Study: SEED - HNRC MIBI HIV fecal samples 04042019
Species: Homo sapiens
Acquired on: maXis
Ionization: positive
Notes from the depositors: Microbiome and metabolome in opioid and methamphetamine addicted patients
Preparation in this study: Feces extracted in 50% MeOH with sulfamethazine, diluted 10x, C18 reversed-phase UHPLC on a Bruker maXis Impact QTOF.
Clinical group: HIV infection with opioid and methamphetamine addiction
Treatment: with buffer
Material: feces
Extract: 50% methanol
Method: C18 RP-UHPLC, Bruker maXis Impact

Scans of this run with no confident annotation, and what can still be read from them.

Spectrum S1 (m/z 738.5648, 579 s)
738.5636   1000 "C44H77NNaO6+ (precursor)"
438.3004   55 "C26H41NNaO3+"
323.2577   53 "C18H36NaO3+"
735.5352   44
474.3390   21 "C29H46O5+•"
268.3011   21 "C18H38N+"
355.2614   18 "C22H36NaO2+"
310.3223   17
736.5424   13
439.3085   13 "C25H43O6+"
324.2626   11
309.2592   11 "C23H33+"
414.3011   9
663.5281   9
Result: C44H77NNaO6+; most likely C44H77NO6 as [M+Na]+. No structure assigned. Another ion of the same compound would help confirm this. Confidence 0.82.

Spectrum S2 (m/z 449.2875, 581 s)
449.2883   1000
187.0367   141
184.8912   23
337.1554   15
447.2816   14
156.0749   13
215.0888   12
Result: Tentatively CC(C)(C)CC(C)(C)c1ccc(OCCOCCOCCOCCOCCO)cc1 (C24H42O6, [M+Na]+). Another ion of the same compound would help confirm this. Confidence 0.52.

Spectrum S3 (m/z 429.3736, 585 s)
165.0919   1000 "C10H13O2+"
177.0910   242 "C11H13O2+"
205.1225   214 "C13H17O2+"
163.1116   163
166.0946   162
191.1078   126 "C12H15O2+"
429.3741   124 "C29H49O2+ (precursor)"
149.0955   116
219.1359   76
175.1116   70
135.0802   69
247.1700   67 "C16H23O2+"
189.1271   59
167.0718   58
Result: Composition C29H49O2+; not identified further. Likely class: Prenol lipids. This scan alone may not settle the call. Confidence 0.94.
Structure candidates for C29H48O2 [M+H]+, most likely first: 0.30 C=C(C)CCCC(C)CCCC(C)CCCC1(C)CCc2c(C)c(O)c(C)c(C)c2O1 | 0.03 C=C(C)C(CCC(C)CCCC(C)C)CCC1(C)CCc2c(C)c(O)c(C)c(C)c2O1 | 0.67 something else

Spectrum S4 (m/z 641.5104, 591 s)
237.2212   1000 "C16H29O+"
294.2435   604 "C18H32NO2+"
266.2485   516 "C17H32NO+"
145.0616   442 "C5H9N2O3+"
381.2784   323 "C21H37N2O4+"
399.2850   250
312.2540   213 "C18H34NO3+"
238.2261   213
106.0506   166 "C3H8NO3+"
295.2450   115
267.2534   106
163.0715   85 "C5H11N2O4+"
251.2384   79 "C17H31O+"
382.2779   69
Result: C36H69N2O7+; most likely C36H68N2O7 as [M+H]+. No structure assigned. Likely class: Carboxylic acids and derivatives. Confidence 0.99.
Structure candidates for C36H68N2O7 [M+H]+, most likely first: 0.09 CC(C)CCCCCCCCCCCC(=O)OC(CCCCCCCCCCC(C)C)CC(=O)NCC(=O)NC(CO)C(=O)O | 0.09 Topostin D (D640), CCCCCCCCCCCCCC(CC(=O)NCC(=O)NC(CO)C(=O)O)OC(=O)CCCCCCCCCCCC(C)C | 0.05 NAGlySer 15:0/16:0, CCCCCCCCCCCCCCC(=O)OC(CCCCCCCC)CCCCCCC(=O)NCC(=O)NC(CO)C(=O)O | 0.77 something else

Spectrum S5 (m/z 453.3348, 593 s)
187.0374   1000 "C9H8NaO3+"
450.2916   145
188.0407   137
453.3350   123 "C28H46NaO3+ (precursor)"
451.2946   36
Result: Best ion formula, uncertain: C28H46NaO3+. Confidence 0.58.
Structure candidates for C28H46O3 [M+Na]+, most likely first: 0.11 Cc1c(O)cc2c(c1C=O)OC(C)(CCCC(C)CCCC(C)CCCC(C)C)CC2 | 0.10 Cc1cc(O)c(C=O)c2c1OC(C)(CCCC(C)CCCC(C)CCCC(C)C)CC2 | 0.06 CC(=O)c1c(O)ccc2c1OC(C)(CCCC(C)CCCC(C)CCCC(C)C)CC2 | 0.04 CC(=O)c1cc2c(cc1O)OC(C)(CCCC(C)CCCC(C)CCCC(C)C)CC2 | 0.69 something else

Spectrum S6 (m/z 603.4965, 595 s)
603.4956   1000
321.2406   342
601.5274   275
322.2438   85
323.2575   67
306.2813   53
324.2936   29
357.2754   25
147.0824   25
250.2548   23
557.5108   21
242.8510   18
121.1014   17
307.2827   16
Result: Best ion formula, uncertain: C36H68NaO5+. This scan alone may not settle the call.

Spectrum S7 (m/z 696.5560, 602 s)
414.3009   1000 "C26H40NO3+"
339.2692   389 "C24H35O+"
415.3032   323
201.1648   171 "C15H21+"
158.0819   153 "C7H12NO3+"
321.2571   151
215.1804   133 "C16H23+"
340.2717   105
322.2651   60
243.1747   58 "C17H23O+"
243.2112   55 "C18H27+"
161.1332   53 "C12H17+"
149.1339   50 "C11H17+"
135.1178   49 "C10H15+"
Result: Best ion formula, uncertain: C44H74NO5+. Confidence 0.81.

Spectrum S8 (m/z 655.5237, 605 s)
251.2377   1000 "C17H31O+"
308.2599   921 "C19H34NO2+"
280.2637   750 "C18H34NO+"
145.0620   579 "C5H9N2O3+"
309.2577   449 "C23H33+"
355.2639   449 "C24H35O2+"
326.2683   345
357.2785   313 "C19H37N2O4+"
395.2921   301 "C22H39N2O4+"
413.2964   250
337.2584   191 "C17H37O6+"
106.0503   179 "C3H8NO3+"
356.2685   150
163.0711   141
Result: C37H71N2O7+; most likely C37H70N2O7 as [M+H]+. No structure assigned. Likely class: Carboxylic acids and derivatives. Confidence 0.97.
Structure candidates for C37H70N2O7 [M+H]+, most likely first: 0.30 CC(C)CCCCCCCCCCCC(=O)OC(CCCCCCCCCCCC(C)C)CC(=O)NCC(=O)NC(CO)C(=O)O | 0.14 NAGlySer 15:0/17:0, CCCCCCCCCCCCCCC(=O)OC(CCCCCCCC)CCCCCCCC(=O)NCC(=O)NC(CO)C(=O)O | 0.05 CCCC(C)CCCCCCCCCC(CC(=O)NCC(=O)NC(CO)C(=O)O)OC(=O)CCCCCCCCCCCC(C)C | 0.51 something else

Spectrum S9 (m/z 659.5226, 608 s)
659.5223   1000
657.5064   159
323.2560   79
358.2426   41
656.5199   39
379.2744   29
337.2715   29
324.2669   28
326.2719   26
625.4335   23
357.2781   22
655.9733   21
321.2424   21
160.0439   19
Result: No confident formula. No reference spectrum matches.

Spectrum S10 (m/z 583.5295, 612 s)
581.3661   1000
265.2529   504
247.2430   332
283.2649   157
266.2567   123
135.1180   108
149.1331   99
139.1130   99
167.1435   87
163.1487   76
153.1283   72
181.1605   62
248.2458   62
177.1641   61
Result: Composition C36H71O5+; not identified further.

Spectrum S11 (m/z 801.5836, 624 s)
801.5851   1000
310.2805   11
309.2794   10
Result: Best ion formula, uncertain: C46H82NaO9+. Another ion of the same compound would help confirm this.

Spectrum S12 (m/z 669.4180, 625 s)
669.4185   1000 "C34H62NaO11+ (precursor)"
416.3152   116
341.2865   67 "C24H37O+"
667.7867   36
417.3225   35 "C23H45O6+"
667.4586   30
323.2729   30
342.2870   24
191.1423   13 "C11H20NaO+"
177.1647   12 "C13H21+"
612.4555   12
203.1774   11
187.1485   10 "C14H19+"
241.1977   10 "C18H25+"
Result: C34H62NaO11+; most likely C34H62O11 as [M+Na]+. No structure assigned. Another ion of the same compound would help confirm this. Confidence 0.76.

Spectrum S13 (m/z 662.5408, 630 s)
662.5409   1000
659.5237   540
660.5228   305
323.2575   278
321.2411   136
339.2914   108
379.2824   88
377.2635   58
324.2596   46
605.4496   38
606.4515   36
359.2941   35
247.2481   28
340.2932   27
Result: Reads as inorganic or metal-containing ion. Confidence 0.80.

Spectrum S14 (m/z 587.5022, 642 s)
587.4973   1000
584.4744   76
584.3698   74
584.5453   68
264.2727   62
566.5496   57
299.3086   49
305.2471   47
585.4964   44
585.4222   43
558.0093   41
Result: Reads as inorganic or metal-containing ion. This scan alone may not settle the call. Confidence 0.78.

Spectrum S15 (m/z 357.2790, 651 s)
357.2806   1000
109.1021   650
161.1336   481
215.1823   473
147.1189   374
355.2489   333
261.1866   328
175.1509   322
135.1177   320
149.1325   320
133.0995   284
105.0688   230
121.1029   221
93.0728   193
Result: Composition C24H37O2+; not identified further.

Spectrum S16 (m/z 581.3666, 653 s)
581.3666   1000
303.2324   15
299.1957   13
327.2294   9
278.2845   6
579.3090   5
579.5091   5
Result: Best ion formula, uncertain: C30H54NaO9+. Another ion of the same compound would help confirm this.

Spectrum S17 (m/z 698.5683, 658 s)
416.3161   1000 "C26H42NO3+"
341.2848   457 "C24H37O+"
417.3210   385
323.2739   362 "C24H35+"
342.2868   122
324.2759   77
158.0843   68
252.1624   67
213.1655   61 "C16H21+"
418.3260   61
203.1763   51
149.1347   49
189.1651   46 "C14H21+"
135.1168   46 "C10H15+"
Result: [M+H]+ of C44H75NO5; a weak lead is CCCCCCCCC=CCCCCCCCC(=O)OC1CCC2(C)C(CCC3C2CCC2(C)C(C(C)CCC(=O)NCC(=O)O)CCC32)C1 or something close to it. Likely class: Steroids and steroid derivatives. Confidence 0.64.
Structure candidates for C44H75NO5 [M+H]+, most likely first: 0.64 CCCCCCCCC=CCCCCCCCC(=O)OC1CCC2(C)C(CCC3C2CCC2(C)C(C(C)CCC(=O)NCC(=O)O)CCC32)C1 | 0.36 something else

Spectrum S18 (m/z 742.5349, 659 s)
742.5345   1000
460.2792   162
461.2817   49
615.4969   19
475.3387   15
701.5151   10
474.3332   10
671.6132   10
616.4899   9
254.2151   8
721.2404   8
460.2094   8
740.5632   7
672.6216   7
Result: Best ion formula, uncertain: C39H78NNaO8P+. This scan alone may not settle the call.

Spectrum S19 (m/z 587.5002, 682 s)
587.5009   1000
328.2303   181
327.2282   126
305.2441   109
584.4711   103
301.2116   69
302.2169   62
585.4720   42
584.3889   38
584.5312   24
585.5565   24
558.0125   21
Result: Best ion formula, uncertain: C36H68NaO4+.

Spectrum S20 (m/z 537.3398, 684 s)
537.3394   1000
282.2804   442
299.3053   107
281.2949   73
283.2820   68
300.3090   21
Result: Best ion formula, uncertain: C28H50NaO8+. Another ion of the same compound would help confirm this.

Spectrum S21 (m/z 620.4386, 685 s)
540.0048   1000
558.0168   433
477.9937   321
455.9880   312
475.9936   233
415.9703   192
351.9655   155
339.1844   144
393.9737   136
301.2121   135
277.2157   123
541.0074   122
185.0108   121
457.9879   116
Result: Composition C32H62NO10+; not identified further. This scan alone may not settle the call. Much of the strong signal is not assigned to this ion.

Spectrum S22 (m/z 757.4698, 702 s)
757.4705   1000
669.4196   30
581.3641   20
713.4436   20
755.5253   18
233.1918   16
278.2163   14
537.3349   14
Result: Best ion formula, uncertain: C38H70NaO13+. Another ion of the same compound would help confirm this.
